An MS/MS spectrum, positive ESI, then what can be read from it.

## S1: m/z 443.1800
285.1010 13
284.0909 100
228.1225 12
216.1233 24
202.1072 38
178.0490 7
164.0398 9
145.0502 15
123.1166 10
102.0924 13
By mass alone: 123.1166 C9H15+, 102.0924 C5H12NO+. Formula: undetermined. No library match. It comes off at 216 s.

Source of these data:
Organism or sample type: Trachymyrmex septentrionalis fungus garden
Acquired on: maXis
Material: fungus garden
Method: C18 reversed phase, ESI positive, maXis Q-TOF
Extract: dichloromethane:methanol 2:1
Data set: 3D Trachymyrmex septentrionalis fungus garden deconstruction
